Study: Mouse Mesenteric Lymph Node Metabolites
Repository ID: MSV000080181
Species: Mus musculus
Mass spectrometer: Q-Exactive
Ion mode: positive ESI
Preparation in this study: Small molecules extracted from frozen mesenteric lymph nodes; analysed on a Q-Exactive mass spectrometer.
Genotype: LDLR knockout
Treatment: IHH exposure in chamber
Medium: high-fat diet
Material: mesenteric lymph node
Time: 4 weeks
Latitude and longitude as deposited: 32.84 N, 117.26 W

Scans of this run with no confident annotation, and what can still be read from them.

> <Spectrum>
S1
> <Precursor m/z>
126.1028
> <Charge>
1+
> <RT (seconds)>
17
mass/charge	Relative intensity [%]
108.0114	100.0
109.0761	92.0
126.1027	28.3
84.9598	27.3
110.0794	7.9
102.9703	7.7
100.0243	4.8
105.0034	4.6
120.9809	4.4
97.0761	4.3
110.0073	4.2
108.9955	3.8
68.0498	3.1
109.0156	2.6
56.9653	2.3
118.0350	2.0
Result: Tentative composition C6H12N3+. This ion alone may not settle the call.

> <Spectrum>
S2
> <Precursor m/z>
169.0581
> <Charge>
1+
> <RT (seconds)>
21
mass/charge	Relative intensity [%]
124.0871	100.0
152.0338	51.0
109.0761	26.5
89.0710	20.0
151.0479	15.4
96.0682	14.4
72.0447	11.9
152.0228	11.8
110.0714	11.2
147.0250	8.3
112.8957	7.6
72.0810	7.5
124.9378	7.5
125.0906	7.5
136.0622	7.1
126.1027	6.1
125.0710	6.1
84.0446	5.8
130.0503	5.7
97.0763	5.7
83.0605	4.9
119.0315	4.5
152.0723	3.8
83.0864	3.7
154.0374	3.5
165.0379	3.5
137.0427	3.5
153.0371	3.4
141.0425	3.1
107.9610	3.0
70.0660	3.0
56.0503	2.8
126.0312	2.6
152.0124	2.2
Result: The ion is C5H10N2NaO3+. This ion alone may not settle the call. Some main peaks are unassigned, so the spectrum may be mixed.

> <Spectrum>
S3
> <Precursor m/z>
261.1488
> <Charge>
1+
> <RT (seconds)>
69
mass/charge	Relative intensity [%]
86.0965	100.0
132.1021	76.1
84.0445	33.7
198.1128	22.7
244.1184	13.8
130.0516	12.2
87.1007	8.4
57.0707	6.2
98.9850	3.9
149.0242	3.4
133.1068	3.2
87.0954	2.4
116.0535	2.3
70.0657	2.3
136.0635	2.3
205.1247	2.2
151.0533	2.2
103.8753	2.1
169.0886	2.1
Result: Small ions: 86.0965 C5H12N+, 84.0445 C4H6NO+, 57.0707 C4H9+. Commonly read as 86.0965 (leucine or isoleucine immonium), 84.0445 (glutamate or glutamine fragment), though other structures fit.

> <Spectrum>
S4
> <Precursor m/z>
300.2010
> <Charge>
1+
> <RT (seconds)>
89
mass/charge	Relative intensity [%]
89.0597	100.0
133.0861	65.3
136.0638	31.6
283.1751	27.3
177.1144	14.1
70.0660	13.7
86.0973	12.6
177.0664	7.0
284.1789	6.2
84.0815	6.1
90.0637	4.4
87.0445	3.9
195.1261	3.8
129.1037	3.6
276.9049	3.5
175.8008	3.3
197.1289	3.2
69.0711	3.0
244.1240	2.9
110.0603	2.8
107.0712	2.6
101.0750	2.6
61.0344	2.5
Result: [M+NH4]+ of C12H26O7, probably Hexaethylene glycol, OCCOCCOCCOCCOCCOCCO. Class: Organooxygen compounds. Estimated probability 0.83.
Candidates for C12H26O7 [M+NH4]+, with the chance of each: Hexaethylene glycol, OCCOCCOCCOCCOCCOCCO (0.83) | none of these (0.17)
Peak assignments: m/z 283.1751 C12H27O7+ (NH3 lost) | m/z 133.0861 C6H13O3+ (piece *CCOCCOCCO) | m/z 89.0597 C4H9O2+ (piece *CCOCCO)

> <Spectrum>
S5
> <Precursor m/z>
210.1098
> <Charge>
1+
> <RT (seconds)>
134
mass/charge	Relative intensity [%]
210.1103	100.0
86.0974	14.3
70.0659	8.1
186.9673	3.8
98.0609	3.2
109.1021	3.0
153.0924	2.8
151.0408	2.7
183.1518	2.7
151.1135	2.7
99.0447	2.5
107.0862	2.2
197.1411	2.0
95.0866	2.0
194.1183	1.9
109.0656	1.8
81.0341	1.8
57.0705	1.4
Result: Tentative composition C9H17NNaO3+. Estimated probability 0.62.
Peak assignments: m/z 210.1103 precursor | m/z 109.1021 C8H13+ | m/z 109.0656 C7H9O+ | m/z 107.0862 C8H11+ | m/z 99.0447 C5H7O2+ | m/z 98.0609 C5H8NO+ | m/z 95.0866 C7H11+ | m/z 86.0974 C5H12N+ | m/z 81.0341 C5H5O+ | m/z 70.0659 C4H8N+ | m/z 57.0705 C4H9+

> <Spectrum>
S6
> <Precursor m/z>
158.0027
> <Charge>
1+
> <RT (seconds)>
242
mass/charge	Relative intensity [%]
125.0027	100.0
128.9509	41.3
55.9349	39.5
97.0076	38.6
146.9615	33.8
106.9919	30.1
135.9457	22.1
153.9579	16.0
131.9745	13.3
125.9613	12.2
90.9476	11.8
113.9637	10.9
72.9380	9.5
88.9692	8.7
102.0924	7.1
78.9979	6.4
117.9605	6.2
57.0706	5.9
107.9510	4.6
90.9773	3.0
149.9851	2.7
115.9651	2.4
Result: No annotation.

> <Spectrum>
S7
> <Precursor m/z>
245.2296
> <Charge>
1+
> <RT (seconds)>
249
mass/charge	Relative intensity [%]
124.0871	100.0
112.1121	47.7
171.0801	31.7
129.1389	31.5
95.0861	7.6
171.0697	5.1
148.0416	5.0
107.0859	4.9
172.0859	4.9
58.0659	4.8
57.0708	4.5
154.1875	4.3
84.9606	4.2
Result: Unknown.

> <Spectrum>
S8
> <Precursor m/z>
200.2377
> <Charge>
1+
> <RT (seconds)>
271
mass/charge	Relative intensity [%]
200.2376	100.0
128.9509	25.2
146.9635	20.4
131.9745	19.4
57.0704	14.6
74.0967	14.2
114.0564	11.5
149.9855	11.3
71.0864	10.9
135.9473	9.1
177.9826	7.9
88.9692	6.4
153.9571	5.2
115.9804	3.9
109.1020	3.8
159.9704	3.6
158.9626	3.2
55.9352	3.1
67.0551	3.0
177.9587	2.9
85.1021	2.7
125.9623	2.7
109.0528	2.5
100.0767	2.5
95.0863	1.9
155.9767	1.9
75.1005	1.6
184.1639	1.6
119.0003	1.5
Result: Tentative composition C13H30N+.

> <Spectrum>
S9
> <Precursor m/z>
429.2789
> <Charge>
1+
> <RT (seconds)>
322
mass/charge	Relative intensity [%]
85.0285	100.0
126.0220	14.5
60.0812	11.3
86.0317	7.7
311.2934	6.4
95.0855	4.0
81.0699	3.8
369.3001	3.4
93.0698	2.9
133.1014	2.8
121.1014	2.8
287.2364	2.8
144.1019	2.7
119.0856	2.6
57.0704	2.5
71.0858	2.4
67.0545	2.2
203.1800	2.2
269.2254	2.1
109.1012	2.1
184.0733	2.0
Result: Tentative composition C22H41N2O4S+. This ion alone may not settle the call. Estimated probability 0.59.
Peak assignments: m/z 311.2934 C20H39O2+ | m/z 126.0220 C2H8NO3S+ | m/z 95.0855 C7H11+ | m/z 85.0285 C4H5O2+ | m/z 60.0812 C3H10N+

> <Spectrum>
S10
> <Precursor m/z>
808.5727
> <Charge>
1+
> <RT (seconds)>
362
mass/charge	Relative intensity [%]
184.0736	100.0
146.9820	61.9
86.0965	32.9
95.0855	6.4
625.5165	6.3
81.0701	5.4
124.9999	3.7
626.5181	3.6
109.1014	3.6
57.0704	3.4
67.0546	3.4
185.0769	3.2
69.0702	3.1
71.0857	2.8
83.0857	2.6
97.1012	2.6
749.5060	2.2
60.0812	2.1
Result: Small ions: 95.0855 C7H11+, 86.0965 C5H12N+, 81.0701 C6H9+.

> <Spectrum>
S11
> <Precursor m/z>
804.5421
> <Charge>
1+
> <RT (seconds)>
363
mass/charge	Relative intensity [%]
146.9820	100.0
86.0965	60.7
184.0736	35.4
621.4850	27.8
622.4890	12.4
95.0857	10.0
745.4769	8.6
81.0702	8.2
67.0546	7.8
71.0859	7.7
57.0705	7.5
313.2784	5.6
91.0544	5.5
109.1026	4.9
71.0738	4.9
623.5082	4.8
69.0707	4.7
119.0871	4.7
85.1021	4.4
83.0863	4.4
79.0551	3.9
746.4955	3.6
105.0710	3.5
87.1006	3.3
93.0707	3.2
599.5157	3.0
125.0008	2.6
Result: Small ions: 95.0857 C7H11+, 91.0544 C7H7+, 86.0965 C5H12N+, 81.0702 C6H9+, 71.0859 C5H11+, 67.0546 C5H7+, 57.0705 C4H9+.

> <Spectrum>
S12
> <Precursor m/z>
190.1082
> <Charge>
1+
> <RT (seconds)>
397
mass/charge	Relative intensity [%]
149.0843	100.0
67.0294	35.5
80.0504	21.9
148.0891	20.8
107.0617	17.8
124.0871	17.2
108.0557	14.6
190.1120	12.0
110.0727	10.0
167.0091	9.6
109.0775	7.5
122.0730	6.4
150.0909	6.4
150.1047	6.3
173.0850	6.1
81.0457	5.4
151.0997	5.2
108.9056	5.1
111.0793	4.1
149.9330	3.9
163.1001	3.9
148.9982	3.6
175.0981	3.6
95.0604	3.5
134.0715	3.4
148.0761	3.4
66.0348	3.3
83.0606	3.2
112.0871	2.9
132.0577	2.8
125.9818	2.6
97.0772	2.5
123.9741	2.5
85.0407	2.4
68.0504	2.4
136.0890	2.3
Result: The ion is C9H12N5+. A better scan would help confirm this.

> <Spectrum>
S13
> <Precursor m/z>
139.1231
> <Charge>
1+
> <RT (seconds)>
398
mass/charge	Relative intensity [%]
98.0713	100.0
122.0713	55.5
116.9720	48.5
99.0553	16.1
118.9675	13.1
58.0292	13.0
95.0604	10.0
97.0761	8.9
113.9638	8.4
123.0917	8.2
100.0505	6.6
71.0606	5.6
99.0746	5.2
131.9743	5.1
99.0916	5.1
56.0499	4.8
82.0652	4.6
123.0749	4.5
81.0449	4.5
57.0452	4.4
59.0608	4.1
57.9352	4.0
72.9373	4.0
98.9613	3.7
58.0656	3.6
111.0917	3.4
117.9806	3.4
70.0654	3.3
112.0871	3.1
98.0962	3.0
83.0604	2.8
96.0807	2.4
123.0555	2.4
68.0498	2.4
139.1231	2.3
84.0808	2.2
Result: Tentative composition C8H15N2+. This spectrum alone may not be enough to confirm it. Some main peaks are unassigned, so the spectrum may be mixed.

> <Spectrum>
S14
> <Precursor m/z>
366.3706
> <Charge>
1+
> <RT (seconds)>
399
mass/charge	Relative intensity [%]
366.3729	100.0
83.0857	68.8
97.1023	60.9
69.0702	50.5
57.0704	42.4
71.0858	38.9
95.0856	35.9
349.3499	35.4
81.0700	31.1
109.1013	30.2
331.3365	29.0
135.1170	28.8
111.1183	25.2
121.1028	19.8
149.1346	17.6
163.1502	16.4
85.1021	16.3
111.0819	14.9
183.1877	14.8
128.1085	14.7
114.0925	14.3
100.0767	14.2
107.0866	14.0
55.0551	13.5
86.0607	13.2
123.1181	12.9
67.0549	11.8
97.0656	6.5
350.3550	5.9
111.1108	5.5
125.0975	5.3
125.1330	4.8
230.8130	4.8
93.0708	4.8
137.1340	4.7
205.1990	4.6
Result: Ion C24H48NO+, likely [M+H]+ of C24H47NO; structure open. Class: Fatty Acyls. Estimated probability 0.94.
Peak assignments: m/z 366.3729 precursor | m/z 331.3365 C24H43+ (H2O + NH3 lost) | m/z 135.1170 C10H15+ | m/z 125.1330 C9H17+ | m/z 114.0925 C6H12NO+ | m/z 109.1013 C8H13+ | m/z 107.0866 C8H11+ | m/z 100.0767 C5H10NO+ | m/z 97.1023 C7H13+ | m/z 97.0656 C6H9O+ | m/z 95.0856 C7H11+ | m/z 93.0708 C7H9+ | m/z 86.0607 C4H8NO+ | m/z 85.1021 C6H13+ | m/z 83.0857 C6H11+ | m/z 81.0700 C6H9+ | m/z 71.0858 C5H11+ | m/z 69.0702 C5H9+ | m/z 67.0549 C5H7+ | m/z 57.0704 C4H9+ | m/z 55.0551 C4H7+

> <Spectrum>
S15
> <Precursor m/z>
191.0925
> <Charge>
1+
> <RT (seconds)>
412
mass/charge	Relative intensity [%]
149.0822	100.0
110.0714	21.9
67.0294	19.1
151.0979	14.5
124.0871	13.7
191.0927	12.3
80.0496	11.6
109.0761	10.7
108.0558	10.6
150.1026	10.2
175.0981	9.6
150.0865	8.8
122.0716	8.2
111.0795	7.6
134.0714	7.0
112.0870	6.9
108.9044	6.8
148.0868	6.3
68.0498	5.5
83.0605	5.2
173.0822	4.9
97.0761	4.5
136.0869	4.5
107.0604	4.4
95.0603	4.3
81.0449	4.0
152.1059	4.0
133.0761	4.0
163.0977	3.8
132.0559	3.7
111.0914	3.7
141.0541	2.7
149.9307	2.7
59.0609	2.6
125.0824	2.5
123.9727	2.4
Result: Ion C9H11N4O+, likely [M+H]+ of C9H10N4O; structure open. Estimated probability 0.90.
Peak assignments: m/z 191.0927 precursor | m/z 173.0822 C9H9N4+ (H2O lost) | m/z 149.0822 C7H9N4+ (C2H2O lost) | m/z 148.0868 C8H10N3+ (HNCO lost) | m/z 136.0869 C7H10N3+ (C2HNO lost) | m/z 134.0714 C7H8N3+ (C2H3NO lost) | m/z 133.0761 C8H9N2+ (CH2N2O lost) | m/z 124.0871 C6H10N3+ (C3HNO lost) | m/z 122.0716 C6H8N3+ (C3H3NO lost) | m/z 110.0714 C5H8N3+ (C4H3NO lost) | m/z 109.0761 C6H9N2+ (C3H2N2O lost) | m/z 108.0558 C5H6N3+ (C4H5NO lost) | m/z 107.0604 C6H7N2+ (C3H4N2O lost) | m/z 97.0761 C5H9N2+ (C4H2N2O lost) | m/z 95.0603 C5H7N2+ (C4H4N2O lost) | m/z 83.0605 C4H7N2+ | m/z 81.0449 C4H5N2+ | m/z 80.0496 C5H6N+ | m/z 68.0498 C4H6N+ | m/z 67.0294 C3H3N2+
